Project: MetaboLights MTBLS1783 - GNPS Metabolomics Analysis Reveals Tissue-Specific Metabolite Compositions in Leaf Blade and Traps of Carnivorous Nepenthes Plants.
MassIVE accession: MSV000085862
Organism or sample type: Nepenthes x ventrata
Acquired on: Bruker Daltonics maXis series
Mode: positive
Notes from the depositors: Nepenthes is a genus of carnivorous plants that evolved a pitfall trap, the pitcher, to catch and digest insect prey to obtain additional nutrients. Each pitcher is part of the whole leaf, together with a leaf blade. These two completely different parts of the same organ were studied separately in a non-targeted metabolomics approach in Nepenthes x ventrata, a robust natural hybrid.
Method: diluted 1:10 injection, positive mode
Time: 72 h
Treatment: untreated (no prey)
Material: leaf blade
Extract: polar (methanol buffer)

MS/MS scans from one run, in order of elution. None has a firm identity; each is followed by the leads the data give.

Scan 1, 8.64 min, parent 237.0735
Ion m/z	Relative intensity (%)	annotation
77.0577	9
81.0349	8
109.0284	8	C6H5O2+ loss of C4H9NaO3
133.0633	7
137.0237	9	C7H5O3+ loss of C3H9NaO2
138.0264	13
163.0381	45	C9H7O3+ loss of CH7NaO2
177.0525	100	C8H10NaO3+ loss of C2H4O2
178.0547	13
181.0825	5	C8H14NaO3+ loss of C2O2
Tentative composition C10H14NaO5+. This scan alone may not settle the call. Estimated probability 0.72.

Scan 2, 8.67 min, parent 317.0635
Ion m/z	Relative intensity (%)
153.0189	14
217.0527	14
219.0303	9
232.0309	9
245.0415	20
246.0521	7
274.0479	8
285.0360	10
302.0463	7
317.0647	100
Composition C16H13O7+; not identified further.

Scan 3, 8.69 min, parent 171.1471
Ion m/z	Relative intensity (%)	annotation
46.0642	39	C2H8N+ loss of C7H11NO
55.0538	34	C4H7+ loss of C5H12N2O
55.0635	13
56.0576	12
72.0445	100	C3H6NO+ loss of C6H13N
83.0846	24	C6H11+ (*C1CCCCC1)
89.0708	24	C3H9N2O+ loss of C6H10
137.9659	11
148.0182	10
171.1482	27	precursor
Likely 3-Cyclohexyl-1,1-dimethylurea, CN(C)C(=O)NC1CCCCC1 (C9H18N2O, [M+H]+). Estimated probability 0.78.
Candidates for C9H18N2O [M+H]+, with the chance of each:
78% 3-Cyclohexyl-1,1-dimethylurea, CN(C)C(=O)NC1CCCCC1
22% other

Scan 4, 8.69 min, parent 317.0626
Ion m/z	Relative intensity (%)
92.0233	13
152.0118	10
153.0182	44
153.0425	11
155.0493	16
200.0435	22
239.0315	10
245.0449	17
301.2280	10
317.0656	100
Tentative composition C16H13O7+.

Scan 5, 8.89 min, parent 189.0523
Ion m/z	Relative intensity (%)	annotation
65.0401	15
67.0170	13	C4H3O+ loss of C7H6O2
89.0393	53	C7H5+ loss of C4H4O3
93.0324	15	C6H5O+ loss of C5H4O2
115.0535	50	C9H7+ loss of C2H2O3
121.0275	100	C7H5O2+ loss of C4H4O
134.0669	14
161.0592	74	C10H9O2+ loss of CO
171.0446	16	C11H7O2+ loss of H2O
189.0531	51	precursor
[M+H]+ of C11H8O3; probably Plumbagin, CC1=CC(=O)c2c(O)cccc2C1=O or a near isomer. Likely class: Naphthalenes. Estimated probability 0.74.
Candidates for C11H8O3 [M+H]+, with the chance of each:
29% Plumbagin, CC1=CC(=O)c2c(O)cccc2C1=O
7% Isoplumbagin, CC1=CC(=O)c2cccc(O)c2C1=O
64% other

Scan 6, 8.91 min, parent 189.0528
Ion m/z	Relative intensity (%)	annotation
89.0389	35	C7H5+ loss of C4H4O3
105.0417	11
105.0683	13
115.0535	60	C9H7+ loss of C2H2O3
121.0271	70	C7H5O2+ loss of C4H4O
133.0647	39	C9H9O+ loss of C2O2
161.0598	97	C10H9O2+ loss of CO
171.0536	12
176.0464	26	C10H8O3+•
189.0530	100	precursor
[M+H]+ of C11H8O3; probably Plumbagin, CC1=CC(=O)c2c(O)cccc2C1=O or a near isomer. Estimated probability 0.73.
Candidates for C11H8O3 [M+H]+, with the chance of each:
28% Plumbagin, CC1=CC(=O)c2c(O)cccc2C1=O
7% Isoplumbagin, CC1=CC(=O)c2cccc(O)c2C1=O
65% other

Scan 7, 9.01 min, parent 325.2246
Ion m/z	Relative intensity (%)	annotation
83.9549	10
84.0633	11
86.0969	55	C5H12N+
91.0536	100	C7H7+
92.0614	9
148.1141	8
191.0689	8
233.1653	17	C14H21N2O+ loss of C7H8
243.9927	9
325.2286	10	precursor
Composition C21H29N2O+; not identified further. This scan alone may not settle the call. Estimated probability 0.90.

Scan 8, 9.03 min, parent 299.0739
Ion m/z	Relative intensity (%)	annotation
79.0173	8	C5H3O+
123.0065	8
137.0204	10
143.0303	9
143.0545	7
153.0190	100	C7H5O4+ loss of C6H10O4
154.0201	6
207.0256	13
217.0561	5
243.0507	9	C10H11O7+ loss of C3H4O
Tentative composition C13H15O8+. This scan alone may not settle the call. Estimated probability 0.76.

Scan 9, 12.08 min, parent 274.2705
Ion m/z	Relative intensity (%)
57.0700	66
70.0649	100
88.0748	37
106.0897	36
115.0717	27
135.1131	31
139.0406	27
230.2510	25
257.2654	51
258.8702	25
Tentative composition C16H36NO2+. This scan alone may not settle the call.

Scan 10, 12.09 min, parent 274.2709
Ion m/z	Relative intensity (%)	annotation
45.0327	14	C2H5O+
68.0554	4
70.0646	19	C4H8N+
75.0641	8
85.1002	6	C6H13+ loss of C10H23NO2
88.0763	6	C4H10NO+ loss of C12H26O
106.0857	6	C4H12NO2+ loss of C12H24
126.9044	5
187.8440	6
274.2729	100	precursor
Tentative composition C16H36NO2+. Estimated probability 0.62.
Candidates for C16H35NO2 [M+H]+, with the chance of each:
28% Lauryldiethanolamine, CCCCCCCCCCCCN(CCO)CCO
72% other

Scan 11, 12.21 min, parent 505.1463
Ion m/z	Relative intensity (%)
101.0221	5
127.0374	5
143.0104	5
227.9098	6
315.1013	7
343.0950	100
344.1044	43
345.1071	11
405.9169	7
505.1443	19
Mass differences fit C6H10O5 to 343.0950. Tentative formulas, best first: C26H26NaO9+ (score 0.17, explains 86%). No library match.

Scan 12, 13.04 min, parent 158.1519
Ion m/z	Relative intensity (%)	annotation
46.0285	68	CH4NO+ loss of C8H16
55.9340	31
57.0705	100	C4H9+ loss of C5H11NO
90.9481	21
102.0907	55	C5H12NO+ loss of C4H8
107.9512	20
108.9559	13
125.9600	18
146.9606	25
153.9551	17
Likely formula C9H19NO ([M+H]+, ion C9H20NO+). Estimated probability 0.75.

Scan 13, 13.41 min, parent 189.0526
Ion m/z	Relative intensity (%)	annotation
63.0227	12	C5H3+ loss of C6H6O3
77.0360	14
79.0530	14
88.9977	13
115.0541	35	C9H7+ loss of C2H2O3
121.0278	100	C7H5O2+ loss of C4H4O
133.0665	16
161.0588	81	C10H9O2+ loss of CO
171.0524	17
189.0539	89	precursor
[M+H]+ of C11H8O3; probably Plumbagin, CC1=CC(=O)c2c(O)cccc2C1=O or a near isomer. Estimated probability 0.74.
Candidates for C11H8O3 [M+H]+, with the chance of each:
38% Plumbagin, CC1=CC(=O)c2c(O)cccc2C1=O
7% Isoplumbagin, CC1=CC(=O)c2cccc(O)c2C1=O
55% other

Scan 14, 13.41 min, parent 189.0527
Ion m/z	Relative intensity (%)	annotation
64.9692	9
65.0414	11
89.0378	16	C7H5+ loss of C4H4O3
115.0541	21	C9H7+ loss of C2H2O3
121.0289	100	C7H5O2+ loss of C4H4O
133.0640	28	C9H9O+ loss of C2O2
134.0019	11
161.0605	46	C10H9O2+ loss of CO
165.0211	12
189.0534	61	precursor
[M+H]+ of C11H8O3; probably Plumbagin, CC1=CC(=O)c2c(O)cccc2C1=O or a near isomer. Likely class: Naphthalenes. Estimated probability 0.73.
Candidates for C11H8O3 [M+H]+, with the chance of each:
38% Plumbagin, CC1=CC(=O)c2c(O)cccc2C1=O
7% Isoplumbagin, CC1=CC(=O)c2cccc(O)c2C1=O
55% other

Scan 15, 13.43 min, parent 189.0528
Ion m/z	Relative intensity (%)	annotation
65.0392	20	C5H5+ loss of C6H4O3
89.0389	46	C7H5+ loss of C4H4O3
95.0857	11
115.0551	27	C9H7+ loss of C2H2O3
121.0283	83	C7H5O2+ loss of C4H4O
133.0663	16
161.0597	65	C10H9O2+ loss of CO
171.0426	16	C11H7O2+ loss of H2O
171.0559	18
189.0545	100	precursor
Likely formula C11H8O3 ([M+H]+, ion C11H9O3+). This scan alone may not settle the call. Estimated probability 0.78.
Candidates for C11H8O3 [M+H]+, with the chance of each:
30% Plumbagin, CC1=CC(=O)c2c(O)cccc2C1=O
6% Isoplumbagin, CC1=CC(=O)c2cccc(O)c2C1=O
64% other

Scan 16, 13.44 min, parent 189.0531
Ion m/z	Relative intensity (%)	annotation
89.0390	39	C7H5+ loss of C4H4O3
115.0535	44	C9H7+ loss of C2H2O3
116.0627	19	C9H8+•
121.0293	59	C7H5O2+ loss of C4H4O
122.0319	27
133.0647	32	C9H9O+ loss of C2O2
143.0502	20
161.0596	100	C10H9O2+ loss of CO
162.0624	15
189.0533	71	precursor
[M+H]+ of C11H8O3; probably Plumbagin, CC1=CC(=O)c2c(O)cccc2C1=O or a near isomer. Estimated probability 0.74.
Candidates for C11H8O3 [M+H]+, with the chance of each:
38% Plumbagin, CC1=CC(=O)c2c(O)cccc2C1=O
7% Isoplumbagin, CC1=CC(=O)c2cccc(O)c2C1=O
55% other

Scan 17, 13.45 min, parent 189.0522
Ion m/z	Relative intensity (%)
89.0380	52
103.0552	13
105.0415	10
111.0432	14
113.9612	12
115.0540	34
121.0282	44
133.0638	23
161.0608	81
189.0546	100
Tentative composition C11H9O3+. This scan alone may not settle the call.

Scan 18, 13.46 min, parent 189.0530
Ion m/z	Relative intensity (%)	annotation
65.0386	17	C5H5+ loss of C6H4O3
89.0384	47	C7H5+ loss of C4H4O3
106.9346	21
115.0549	39	C9H7+ loss of C2H2O3
121.0275	80	C7H5O2+ loss of C4H4O
131.9984	12
133.0641	43	C9H9O+ loss of C2O2
161.0585	100	C10H9O2+ loss of CO
162.0617	21
189.0536	98	precursor
[M+H]+ of C11H8O3; probably Plumbagin, CC1=CC(=O)c2c(O)cccc2C1=O or a near isomer. Estimated probability 0.73.
Candidates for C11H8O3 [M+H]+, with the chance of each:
38% Plumbagin, CC1=CC(=O)c2c(O)cccc2C1=O
7% Isoplumbagin, CC1=CC(=O)c2cccc(O)c2C1=O
55% other

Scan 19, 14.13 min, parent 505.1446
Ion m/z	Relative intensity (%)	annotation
315.1003	12
343.0958	100
343.1490	24
344.1019	63
344.1460	7	C19H22NO5+ loss of C4H3NO6
345.1064	9
443.9599	6
Likely formula C23H24N2O11 ([M+H]+, ion C23H25N2O11+). This scan alone may not settle the call. Estimated probability 0.75.
Candidates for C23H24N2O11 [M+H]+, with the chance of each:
9% O=C(O)c1cc(C=CN2CCc3cc(OC4OC(CO)C(O)C(O)C4O)c(O)cc32)cc(C(=O)O)n1
8% O=C(O)c1cc(C=CN2c3cc(O)c(OC4OC(CO)C(O)C(O)C4O)cc3CC2C(=O)O)ccn1
83% other

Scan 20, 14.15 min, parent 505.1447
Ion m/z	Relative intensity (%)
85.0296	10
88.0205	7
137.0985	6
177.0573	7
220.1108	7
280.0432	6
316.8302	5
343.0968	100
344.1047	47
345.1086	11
Composition C23H25N2O11+; not identified further. This scan alone may not settle the call.

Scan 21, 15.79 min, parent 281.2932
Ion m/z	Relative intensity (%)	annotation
69.9949	7
84.0679	17
89.0611	7
97.0756	52	C5H9N2+ loss of C13H28
98.0848	7
111.0901	7
195.1828	7
202.0692	7
209.2046	7
281.2941	100	precursor
Tentative composition C18H37N2+. This scan alone may not settle the call. Estimated probability 0.84.

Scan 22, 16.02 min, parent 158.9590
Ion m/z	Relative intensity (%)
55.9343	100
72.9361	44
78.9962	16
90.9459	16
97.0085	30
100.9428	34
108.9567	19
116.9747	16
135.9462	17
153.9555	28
Likely inorganic or metal-containing ion. Estimated probability 0.80.

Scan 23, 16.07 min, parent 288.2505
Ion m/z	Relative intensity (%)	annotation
57.0696	9	C4H9+
65.0510	10
88.0759	70	C4H10NO+
100.0395	10	C4H6NO2+ loss of C12H28O
105.9668	9
106.0864	100	C4H12NO2+ loss of C12H22O
106.1133	10
107.0876	10
111.0783	9
227.2079	9
Likely formula C16H33NO3 ([M+H]+, ion C16H34NO3+). Estimated probability 0.90.
Candidates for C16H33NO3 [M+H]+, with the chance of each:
33% Lauryl diethanolamide, CCCCCCCCCCCC(=O)N(CCO)CCO
67% other

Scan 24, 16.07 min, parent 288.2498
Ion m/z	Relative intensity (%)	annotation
45.0368	6
57.0693	9	C4H9+
70.0643	10	C4H8N+
72.0887	8
88.0755	47	C4H10NO+
95.0873	5
106.0857	100	C4H12NO2+ loss of C12H22O
162.9473	6
165.0985	6
227.1984	8	C14H27O2+ loss of C2H7NO
Tentatively Lauryl diethanolamide, CCCCCCCCCCCC(=O)N(CCO)CCO or a related isomer (C16H33NO3, [M+H]+). This scan alone may not settle the call. Estimated probability 0.59.
Candidates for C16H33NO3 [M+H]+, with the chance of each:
59% Lauryl diethanolamide, CCCCCCCCCCCC(=O)N(CCO)CCO
41% other

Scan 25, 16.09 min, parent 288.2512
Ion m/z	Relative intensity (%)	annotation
57.0693	8	C4H9+
70.0662	13	C4H8N+
85.9532	5
88.0759	38	C4H10NO+
106.0858	100	C4H12NO2+ loss of C12H22O
128.0287	5
133.1318	6
183.1783	5
200.0664	6
227.1989	6	C14H27O2+ loss of C2H7NO
Tentatively Lauryl diethanolamide, CCCCCCCCCCCC(=O)N(CCO)CCO or a related isomer (C16H33NO3, [M+H]+). This scan alone may not settle the call. Estimated probability 0.62.
Candidates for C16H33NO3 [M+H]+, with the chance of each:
62% Lauryl diethanolamide, CCCCCCCCCCCC(=O)N(CCO)CCO
38% other

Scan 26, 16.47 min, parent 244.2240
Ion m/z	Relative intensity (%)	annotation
49.0183	9
57.0701	25	C4H9+ loss of C10H21NO2
62.0601	100	C2H8NO+ loss of C12H22O
63.0630	19
84.0872	8
85.0996	7
104.0731	9
109.1011	8	C8H13+ loss of C6H17NO2
129.1720	11
226.2183	8
Tentatively N-lauroylethanolamine, CCCCCCCCCCCC(=O)NCCO or a related isomer (C14H29NO2, [M+H]+). This scan alone may not settle the call. Estimated probability 0.65.
Candidates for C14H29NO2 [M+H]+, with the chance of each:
30% N-lauroylethanolamine, CCCCCCCCCCCC(=O)NCCO
70% other

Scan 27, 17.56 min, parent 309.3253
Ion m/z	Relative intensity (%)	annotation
84.0668	17
97.0758	16	C5H9N2+
98.0824	15
111.0916	19	C6H11N2+ loss of C14H30
139.1238	21	C8H15N2+ loss of C12H26
153.9701	8
168.1771	8
196.8298	8
223.2210	10
309.3241	100	precursor
Tentatively 2-heptadecyl-4,5-dihydro-1H-imidazole, CCCCCCCCCCCCCCCCCC1=NCCN1 or a related isomer (C20H40N2, [M+H]+). Estimated probability 0.60.
Candidates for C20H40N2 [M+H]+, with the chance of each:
60% 2-heptadecyl-4,5-dihydro-1H-imidazole, CCCCCCCCCCCCCCCCCC1=NCCN1
40% other

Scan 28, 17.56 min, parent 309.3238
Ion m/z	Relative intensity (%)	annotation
84.0680	27
95.0856	9	C7H11+
97.0753	22	C5H9N2+
98.0845	13
111.0921	14	C6H11N2+ loss of C14H30
153.1368	9
174.9162	9
227.1762	8
237.2314	12	C15H29N2+ loss of C5H12
309.3267	100	precursor
Tentative composition C20H41N2+. Estimated probability 0.73.
Candidates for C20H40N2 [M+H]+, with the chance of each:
39% 2-heptadecyl-4,5-dihydro-1H-imidazole, CCCCCCCCCCCCCCCCCC1=NCCN1
12% 1-ethyl-2-pentadecyl-4,5-dihydroimidazole, CCCCCCCCCCCCCCCC1=NCCN1CC
49% other

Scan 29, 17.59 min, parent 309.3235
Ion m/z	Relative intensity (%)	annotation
54.0166	7
84.0685	17
85.0742	5
97.0765	27	C5H9N2+
98.0839	15
118.9957	5
149.0591	6
167.1543	10	C10H19N2+ loss of C10H22
218.9934	5
309.3270	100	precursor
Tentatively 2-heptadecyl-4,5-dihydro-1H-imidazole, CCCCCCCCCCCCCCCCCC1=NCCN1 or a related isomer (C20H40N2, [M+H]+). Estimated probability 0.59.
Candidates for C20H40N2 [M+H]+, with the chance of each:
59% 2-heptadecyl-4,5-dihydro-1H-imidazole, CCCCCCCCCCCCCCCCCC1=NCCN1
41% other

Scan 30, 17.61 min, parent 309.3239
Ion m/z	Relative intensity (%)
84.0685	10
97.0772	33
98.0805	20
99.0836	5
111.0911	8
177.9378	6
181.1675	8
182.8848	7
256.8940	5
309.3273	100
Likely formula C20H40N2 ([M+H]+, ion C20H41N2+).

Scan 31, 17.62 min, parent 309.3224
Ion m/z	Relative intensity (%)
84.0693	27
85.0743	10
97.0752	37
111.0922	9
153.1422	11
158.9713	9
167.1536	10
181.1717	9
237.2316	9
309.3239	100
No confident formula. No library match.

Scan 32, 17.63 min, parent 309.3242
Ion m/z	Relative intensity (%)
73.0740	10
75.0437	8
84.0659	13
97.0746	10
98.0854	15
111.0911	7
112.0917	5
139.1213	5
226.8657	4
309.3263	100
Tentative composition C20H41N2+.

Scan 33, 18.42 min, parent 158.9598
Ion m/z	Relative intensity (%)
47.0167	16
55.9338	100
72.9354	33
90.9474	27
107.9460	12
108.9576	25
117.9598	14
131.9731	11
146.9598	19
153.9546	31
Likely inorganic or metal-containing ion. Estimated probability 0.80.

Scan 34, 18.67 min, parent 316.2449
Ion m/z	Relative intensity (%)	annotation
45.0314	17
70.0650	10	C4H8N+
72.0535	15
106.0867	32	C4H12NO2+
116.0697	100	C5H10NO2+
117.0724	19
123.1183	14
134.0788	48
238.8902	10
246.9720	9
Tentative composition C17H34NO4+. This scan alone may not settle the call. Estimated probability 0.74.
